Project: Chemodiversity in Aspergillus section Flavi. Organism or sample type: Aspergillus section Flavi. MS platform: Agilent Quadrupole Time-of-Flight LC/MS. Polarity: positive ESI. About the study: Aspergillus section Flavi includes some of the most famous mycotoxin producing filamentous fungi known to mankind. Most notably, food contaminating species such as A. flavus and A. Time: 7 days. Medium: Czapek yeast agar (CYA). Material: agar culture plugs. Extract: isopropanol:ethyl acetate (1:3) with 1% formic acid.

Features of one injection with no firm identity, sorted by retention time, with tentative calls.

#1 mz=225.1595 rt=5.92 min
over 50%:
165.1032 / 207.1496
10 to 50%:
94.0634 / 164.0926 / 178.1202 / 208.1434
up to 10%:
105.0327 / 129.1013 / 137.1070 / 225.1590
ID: Tentative composition C12H21N2O2+. This scan alone may not settle the call.

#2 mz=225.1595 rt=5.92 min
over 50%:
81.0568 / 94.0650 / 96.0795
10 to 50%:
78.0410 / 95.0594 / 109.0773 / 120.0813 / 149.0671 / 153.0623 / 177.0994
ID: Tentative composition C12H21N2O2+. Confidence 0.87.
Assigned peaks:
94.0650: C6H8N+ loss of C6H13NO2
95.0594: C5H7N2+ loss of C7H14O2
120.0813: C8H10N+ loss of C4H11NO2

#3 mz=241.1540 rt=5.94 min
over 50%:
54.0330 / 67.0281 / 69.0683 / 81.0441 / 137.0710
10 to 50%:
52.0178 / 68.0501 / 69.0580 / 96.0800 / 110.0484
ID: Tentative composition C12H21N2O3+. Confidence 0.61.
Structure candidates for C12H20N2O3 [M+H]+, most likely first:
0.21 Neohydroxyaspergillic Acid, CC(C)Cc1ncc(C(O)C(C)C)n(O)c1=O
0.04 CCn1cc(N)cc1C(=O)OCC(O)C(C)C
0.04 5-hydroxypentyl 4-amino-1-ethylpyrrole-2-carboxylate, CCn1cc(N)cc1C(=O)OCCCCCO
0.71 other
Assigned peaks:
52.0178: C3H2N+ loss of C9H19NO3
54.0330: C3H4N+ loss of C9H17NO3
67.0281: C3H3N2+ loss of C9H18O3
68.0501: C4H6N+ loss of C8H15NO3
81.0441: C4H5N2+ loss of C8H16O3
96.0800: C6H10N+ loss of C6H11NO3
137.0710: C7H9N2O+ loss of C5H12O2

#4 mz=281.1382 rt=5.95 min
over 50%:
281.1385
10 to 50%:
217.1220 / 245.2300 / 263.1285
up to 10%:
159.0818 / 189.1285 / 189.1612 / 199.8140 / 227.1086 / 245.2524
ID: Ion formula C15H21O5+; adduct and structure open.

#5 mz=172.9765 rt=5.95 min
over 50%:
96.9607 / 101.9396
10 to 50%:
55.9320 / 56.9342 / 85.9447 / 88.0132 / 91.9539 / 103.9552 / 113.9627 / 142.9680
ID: Reads as inorganic or metal-containing ion. Confidence 0.80.

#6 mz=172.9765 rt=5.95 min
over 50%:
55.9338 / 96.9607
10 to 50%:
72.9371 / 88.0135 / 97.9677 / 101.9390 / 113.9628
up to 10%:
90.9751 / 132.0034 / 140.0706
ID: Reads as inorganic or metal-containing ion. Confidence 0.80.

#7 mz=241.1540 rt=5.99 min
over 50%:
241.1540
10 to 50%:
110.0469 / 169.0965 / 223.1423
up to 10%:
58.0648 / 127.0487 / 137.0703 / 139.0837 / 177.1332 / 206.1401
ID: Tentative composition C12H21N2O3+. Confidence 0.86.
Structure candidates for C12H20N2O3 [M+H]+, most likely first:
0.35 Neohydroxyaspergillic Acid, CC(C)Cc1ncc(C(O)C(C)C)n(O)c1=O
0.20 CCC(C)(O)c1cnc(CC(C)C)c(=O)n1O
0.45 other
Assigned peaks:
58.0648: C3H8N+ loss of C9H13NO3
110.0469: C5H6N2O+•
137.0703: C7H9N2O+ loss of C5H12O2
169.0965: C8H13N2O2+ loss of C4H8O
206.1401: C12H18N2O+•
241.1540: C12H21N2O3+ (precursor)

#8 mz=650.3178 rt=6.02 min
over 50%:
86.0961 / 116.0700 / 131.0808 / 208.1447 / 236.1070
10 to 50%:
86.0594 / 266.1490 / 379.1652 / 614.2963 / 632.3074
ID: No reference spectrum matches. Formula candidates: C34H44N5O8+, score 0.12. Neutral losses: H2O to 632.3074, 2 H2O to 614.2963. Low-mass fragments fit 131.0808 C5H11N2O2+, 116.0700 C5H10NO2+, 86.0961 C5H12N+, 86.0594 C4H8NO+. Often a marker: 86.0961 (leucine or isoleucine immonium); isomers are possible.

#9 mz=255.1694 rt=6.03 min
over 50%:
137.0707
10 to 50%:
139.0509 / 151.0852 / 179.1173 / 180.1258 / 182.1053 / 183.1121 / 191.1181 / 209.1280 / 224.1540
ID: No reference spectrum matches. Formula candidates: C13H23N2O3+, score 0.28. Neutral losses: C2H6O to 209.1280. Low-mass fragments fit 137.0707 C7H9N2O+.

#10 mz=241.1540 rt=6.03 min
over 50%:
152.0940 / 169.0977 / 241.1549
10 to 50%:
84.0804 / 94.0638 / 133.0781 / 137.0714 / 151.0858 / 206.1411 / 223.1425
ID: Likely formula C12H20N2O3 ([M+H]+, ion C12H21N2O3+). Confidence 0.82.
Structure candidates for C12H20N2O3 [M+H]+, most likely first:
0.15 Neohydroxyaspergillic Acid, CC(C)Cc1ncc(C(O)C(C)C)n(O)c1=O
0.05 CC(C)Cc1ncc(C(O)C(C)C)[n+]([O-])c1O
0.04 2-[2-[2-amino-5-(dimethylamino)phenoxy]ethoxy]ethanol, CN(C)c1ccc(N)c(OCCOCCO)c1
0.76 other
Assigned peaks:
84.0804: C5H10N+ loss of C7H11NO3
137.0714: C7H9N2O+ loss of C5H12O2
151.0858: C8H11N2O+ loss of C4H10O2
152.0940: C8H12N2O+•
169.0977: C8H13N2O2+ loss of C4H8O
206.1411: C12H18N2O+•
223.1425: C12H19N2O2+ loss of H2O
241.1549: C12H21N2O3+ (precursor)

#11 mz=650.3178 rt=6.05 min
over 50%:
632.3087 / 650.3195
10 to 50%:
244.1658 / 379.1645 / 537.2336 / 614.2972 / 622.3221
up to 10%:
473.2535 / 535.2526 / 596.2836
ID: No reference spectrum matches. No confident formula. Neutral losses: H2O to 632.3087, CO to 622.3221, 2 H2O to 614.2972.

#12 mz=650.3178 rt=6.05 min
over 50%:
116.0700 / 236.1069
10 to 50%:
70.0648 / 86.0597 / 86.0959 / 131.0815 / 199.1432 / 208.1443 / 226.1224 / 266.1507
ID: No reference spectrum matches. Formula candidates: C34H44N5O8+, score 0.12. Low-mass fragments fit 131.0815 C5H11N2O2+, 116.0700 C5H10NO2+, 86.0959 C5H12N+, 86.0597 C4H8NO+, 70.0648 C4H8N+. Often a marker: 86.0959 (leucine or isoleucine immonium), 70.0648 (proline immonium); isomers are possible.

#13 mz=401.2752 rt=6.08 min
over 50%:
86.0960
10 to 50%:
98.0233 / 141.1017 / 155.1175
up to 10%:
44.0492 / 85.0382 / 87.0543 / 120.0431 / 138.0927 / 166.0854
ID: Likely formula C19H36N4O5 ([M+H]+, ion C19H37N4O5+). Class: Polypeptides. This scan alone may not settle the call. Confidence 0.90.
Assigned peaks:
44.0492: C2H6N+
86.0960: C5H12N+
87.0543: C3H7N2O+
98.0233: C4H4NO2+
141.1017: C7H13N2O+
155.1175: C8H15N2O+
166.0854: C9H12NO2+

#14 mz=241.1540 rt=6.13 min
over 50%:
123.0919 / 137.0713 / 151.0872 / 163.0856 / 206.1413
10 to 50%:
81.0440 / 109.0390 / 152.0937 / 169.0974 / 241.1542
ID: Likely formula C12H20N2O3 ([M+H]+, ion C12H21N2O3+). Confidence 0.82.
Structure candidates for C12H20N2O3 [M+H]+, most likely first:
0.14 Neohydroxyaspergillic Acid, CC(C)Cc1ncc(C(O)C(C)C)n(O)c1=O
0.09 CC(C)Cc1ncc(C(O)C(C)C)[n+]([O-])c1O
0.03 CCCn1cc(N)cc1C(=O)OCC(C)CO
0.74 other
Assigned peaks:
81.0440: C4H5N2+ loss of C8H16O3
109.0390: C5H5N2O+ loss of C7H16O2
123.0919: C7H11N2+ loss of C5H10O3
137.0713: C7H9N2O+ loss of C5H12O2
151.0872: C8H11N2O+ loss of C4H10O2
152.0937: C8H12N2O+•
163.0856: C9H11N2O+ loss of C3H10O2
169.0974: C8H13N2O2+ loss of C4H8O
206.1413: C12H18N2O+•
241.1542: C12H21N2O3+ (precursor)

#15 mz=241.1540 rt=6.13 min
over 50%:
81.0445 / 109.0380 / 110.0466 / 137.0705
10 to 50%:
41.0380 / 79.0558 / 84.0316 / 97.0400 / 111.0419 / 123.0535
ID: Likely formula C12H20N2O3 ([M+H]+, ion C12H21N2O3+). Confidence 0.82.
Structure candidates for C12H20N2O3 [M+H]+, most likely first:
0.15 Neohydroxyaspergillic Acid, CC(C)Cc1ncc(C(O)C(C)C)n(O)c1=O
0.10 CC(C)Cc1ncc(C(O)C(C)C)[n+]([O-])c1O
0.75 other
Assigned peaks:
41.0380: C3H5+
81.0445: C4H5N2+ loss of C8H16O3
97.0400: C4H5N2O+ loss of C8H16O2
110.0466: C5H6N2O+•
137.0705: C7H9N2O+ loss of C5H12O2

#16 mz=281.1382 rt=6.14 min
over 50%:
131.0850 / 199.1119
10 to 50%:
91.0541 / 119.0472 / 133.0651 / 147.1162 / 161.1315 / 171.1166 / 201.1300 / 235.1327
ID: Likely formula C15H20O5 ([M+H]+, ion C15H21O5+). Confidence 0.83.
Assigned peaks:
91.0541: C7H7+ loss of C8H14O5
131.0850: C10H11+ loss of C5H10O5
133.0651: C9H9O+ loss of C6H12O4
147.1162: C11H15+ loss of C4H6O5
161.1315: C12H17+ loss of C3H4O5
171.1166: C13H15+ loss of C2H6O5
199.1119: C14H15O+ loss of CH6O4
235.1327: C14H19O3+ loss of CH2O2

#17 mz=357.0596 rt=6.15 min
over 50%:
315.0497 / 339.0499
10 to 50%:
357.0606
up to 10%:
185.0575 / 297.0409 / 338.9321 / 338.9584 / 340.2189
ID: Likely formula C18H12O8 ([M+H]+, ion C18H13O8+). This scan alone may not settle the call. Confidence 0.85.
Assigned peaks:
315.0497: C16H11O7+ loss of C2H2O
339.0499: C18H11O7+ loss of H2O
357.0606: C18H13O8+ (precursor)

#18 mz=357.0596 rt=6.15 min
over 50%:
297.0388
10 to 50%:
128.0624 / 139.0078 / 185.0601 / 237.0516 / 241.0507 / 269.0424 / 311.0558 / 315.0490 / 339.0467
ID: Likely formula C18H12O8 ([M+H]+, ion C18H13O8+). Confidence 0.79.
Structure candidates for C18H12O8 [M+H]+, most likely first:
0.14 1'-hydroxyversicolorin B, O=C1c2cc(O)cc(O)c2C(=O)c2c1cc1c(c2O)C2C(O)COC2O1
0.05 CC(=O)OC1Oc2ccccc2-c2c1oc1cc(O)c(O)c(O)c1c2=O
0.81 other
Assigned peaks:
128.0624: C10H8+•
185.0601: C12H9O2+ loss of C6H4O6
269.0424: C15H9O5+ loss of C3H4O3
297.0388: C16H9O6+ loss of C2H4O2
311.0558: C17H11O6+ loss of CH2O2
315.0490: C16H11O7+ loss of C2H2O

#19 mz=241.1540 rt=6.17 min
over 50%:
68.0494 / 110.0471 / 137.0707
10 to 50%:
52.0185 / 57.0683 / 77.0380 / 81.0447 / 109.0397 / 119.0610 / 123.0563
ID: Likely formula C12H20N2O3 ([M+H]+, ion C12H21N2O3+). Confidence 0.81.
Structure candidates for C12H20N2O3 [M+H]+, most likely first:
0.31 Neohydroxyaspergillic Acid, CC(C)Cc1ncc(C(O)C(C)C)n(O)c1=O
0.12 CC(C)Cc1ncc(C(O)C(C)C)[n+]([O-])c1O
0.03 CC(C)Cc1ncc(C(C)(O)C(C)O)[nH]c1=O (in silico)
0.54 other
Assigned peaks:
52.0185: C3H2N+ loss of C9H19NO3
68.0494: C4H6N+ loss of C8H15NO3
77.0380: C6H5+ loss of C6H16N2O3
81.0447: C4H5N2+ loss of C8H16O3
109.0397: C5H5N2O+ loss of C7H16O2
110.0471: C5H6N2O+•
119.0610: C7H7N2+ loss of C5H14O3
137.0707: C7H9N2O+ loss of C5H12O2

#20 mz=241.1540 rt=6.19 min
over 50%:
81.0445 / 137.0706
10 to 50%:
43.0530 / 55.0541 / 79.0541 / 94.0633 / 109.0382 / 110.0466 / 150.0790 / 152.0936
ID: Likely formula C12H20N2O3 ([M+H]+, ion C12H21N2O3+). Class: Diazines. Confidence 0.89.
Structure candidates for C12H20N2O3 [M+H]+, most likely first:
0.23 CCC(C)(O)c1cnc(CC(C)C)c(=O)n1O
0.19 Neohydroxyaspergillic Acid, CC(C)Cc1ncc(C(O)C(C)C)n(O)c1=O
0.58 other
Assigned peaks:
55.0541: C4H7+ loss of C8H14N2O3
79.0541: C6H7+ loss of C6H14N2O3
81.0445: C4H5N2+ loss of C8H16O3
110.0466: C5H6N2O+•
137.0706: C7H9N2O+ loss of C5H12O2
150.0790: C8H10N2O+•
152.0936: C8H12N2O+•

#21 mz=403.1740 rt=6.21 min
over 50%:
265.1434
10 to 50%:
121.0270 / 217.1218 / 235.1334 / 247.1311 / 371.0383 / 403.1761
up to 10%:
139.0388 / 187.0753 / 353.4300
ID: Likely formula C22H26O7 ([M+H]+, ion C22H27O7+). Confidence 0.86.
Structure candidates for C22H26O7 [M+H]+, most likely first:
0.21 dideacetyl astellolide B, CC1(CO)CCCC2(CO)C3=C(CC(OC(=O)c4ccc(O)cc4)C12)C(=O)OC3
0.79 other
Assigned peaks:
139.0388: C7H7O3+
187.0753: C12H11O2+
217.1218: C14H17O2+ loss of C8H10O5
235.1334: C14H19O3+ loss of C8H8O4
247.1311: C15H19O3+ loss of C7H8O4
265.1434: C15H21O4+ loss of C7H6O3
403.1761: C22H27O7+ (precursor)

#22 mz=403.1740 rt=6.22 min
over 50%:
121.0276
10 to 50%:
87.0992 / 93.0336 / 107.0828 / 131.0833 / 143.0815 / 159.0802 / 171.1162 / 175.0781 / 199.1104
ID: Likely formula C22H26O7 ([M+H]+, ion C22H27O7+). Confidence 0.77.
Assigned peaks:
93.0336: C6H5O+
121.0276: C7H5O2+
159.0802: C11H11O+
171.1162: C13H15+
199.1104: C14H15O+

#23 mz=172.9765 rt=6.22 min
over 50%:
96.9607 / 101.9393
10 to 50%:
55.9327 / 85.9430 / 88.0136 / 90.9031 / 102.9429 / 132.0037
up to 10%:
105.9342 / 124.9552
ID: Reads as inorganic or metal-containing ion. Confidence 0.80.

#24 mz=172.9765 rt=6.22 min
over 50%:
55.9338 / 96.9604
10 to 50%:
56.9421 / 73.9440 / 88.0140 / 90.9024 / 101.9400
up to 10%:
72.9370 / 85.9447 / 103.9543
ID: Reads as inorganic or metal-containing ion. Confidence 0.80.

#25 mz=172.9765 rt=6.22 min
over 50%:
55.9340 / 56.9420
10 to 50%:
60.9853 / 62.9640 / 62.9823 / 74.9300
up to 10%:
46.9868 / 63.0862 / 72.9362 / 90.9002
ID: Reads as inorganic or metal-containing ion. Confidence 0.80.

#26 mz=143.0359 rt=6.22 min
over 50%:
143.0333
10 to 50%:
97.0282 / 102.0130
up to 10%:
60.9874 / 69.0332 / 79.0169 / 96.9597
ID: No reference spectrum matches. No confident formula.

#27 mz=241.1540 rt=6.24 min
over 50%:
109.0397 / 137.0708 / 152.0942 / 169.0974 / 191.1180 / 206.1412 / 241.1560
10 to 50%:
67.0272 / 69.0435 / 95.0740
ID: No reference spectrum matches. Formula candidates: C12H21N2O3+, score 0.90. If right, neutral C12H20N2O3, [M+H]+. Under C12H21N2O3+: assigned ions: 191.1180 C11H15N2O+, 169.0974 C8H13N2O2+, 137.0708 C7H9N2O+, 109.0397 C5H5N2O+.

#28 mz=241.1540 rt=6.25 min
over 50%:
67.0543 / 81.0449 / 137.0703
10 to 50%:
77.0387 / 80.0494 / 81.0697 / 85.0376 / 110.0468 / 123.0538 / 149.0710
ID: Likely formula C12H20N2O3 ([M+H]+, ion C12H21N2O3+). Confidence 0.73.
Structure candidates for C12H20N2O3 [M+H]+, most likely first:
0.35 Pirbuterol, CC(C)(C)NCC(O)c1ccc(O)c(CO)n1
0.18 Neohydroxyaspergillic Acid, CC(C)Cc1ncc(C(O)C(C)C)n(O)c1=O
0.47 other
Assigned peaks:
67.0543: C5H7+ loss of C7H14N2O3
77.0387: C6H5+ loss of C6H16N2O3
80.0494: C5H6N+ loss of C7H15NO3
81.0449: C4H5N2+ loss of C8H16O3
81.0697: C6H9+ loss of C6H12N2O3
110.0468: C5H6N2O+•
137.0703: C7H9N2O+ loss of C5H12O2

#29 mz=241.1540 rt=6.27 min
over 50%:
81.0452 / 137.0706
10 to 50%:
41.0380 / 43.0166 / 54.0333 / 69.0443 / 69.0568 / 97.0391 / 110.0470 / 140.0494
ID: Likely formula C12H20N2O3 ([M+H]+, ion C12H21N2O3+). Class: Diazines. Confidence 0.87.
Structure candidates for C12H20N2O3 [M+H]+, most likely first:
0.23 CCC(C)(O)c1cnc(CC(C)C)c(=O)n1O
0.19 Neohydroxyaspergillic Acid, CC(C)Cc1ncc(C(O)C(C)C)n(O)c1=O
0.58 other
Assigned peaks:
41.0380: C3H5+
54.0333: C3H4N+ loss of C9H17NO3
69.0443: C3H5N2+ loss of C9H16O3
81.0452: C4H5N2+ loss of C8H16O3
97.0391: C4H5N2O+ loss of C8H16O2
110.0470: C5H6N2O+•
137.0706: C7H9N2O+ loss of C5H12O2

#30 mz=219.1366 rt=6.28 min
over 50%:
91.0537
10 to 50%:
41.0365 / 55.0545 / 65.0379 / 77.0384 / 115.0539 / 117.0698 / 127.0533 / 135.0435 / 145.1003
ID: Tentative composition C14H19O2+. Confidence 0.72.
Assigned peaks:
55.0545: C4H7+ loss of C10H12O2
65.0379: C5H5+ loss of C9H14O2
77.0384: C6H5+ loss of C8H14O2
91.0537: C7H7+ loss of C7H12O2
115.0539: C9H7+ loss of C5H12O2
117.0698: C9H9+ loss of C5H10O2
135.0435: C8H7O2+ loss of C6H12
145.1003: C11H13+ loss of C3H6O2

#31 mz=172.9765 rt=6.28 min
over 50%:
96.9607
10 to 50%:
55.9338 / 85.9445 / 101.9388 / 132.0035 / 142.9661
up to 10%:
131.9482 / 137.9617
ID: Reads as inorganic or metal-containing ion. Confidence 0.80.

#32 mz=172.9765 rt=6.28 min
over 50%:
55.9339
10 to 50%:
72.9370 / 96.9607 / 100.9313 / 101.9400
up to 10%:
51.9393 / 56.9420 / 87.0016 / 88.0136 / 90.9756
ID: Reads as inorganic or metal-containing ion. Confidence 0.80.

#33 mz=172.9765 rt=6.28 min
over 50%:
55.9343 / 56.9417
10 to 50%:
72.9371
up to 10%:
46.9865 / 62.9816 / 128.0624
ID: Reads as inorganic or metal-containing ion. Confidence 0.80.

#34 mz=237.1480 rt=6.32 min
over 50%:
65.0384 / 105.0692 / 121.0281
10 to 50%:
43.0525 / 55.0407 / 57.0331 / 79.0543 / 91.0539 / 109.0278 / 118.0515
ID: Likely formula C14H20O3 ([M+H]+, ion C14H21O3+). Confidence 0.71.
Assigned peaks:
57.0331: C3H5O+ loss of C11H16O2
65.0384: C5H5+ loss of C9H16O3
79.0543: C6H7+ loss of C8H14O3
91.0539: C7H7+ loss of C7H14O3
105.0692: C8H9+ loss of C6H12O3
109.0278: C6H5O2+ loss of C8H16O
121.0281: C7H5O2+ loss of C7H16O
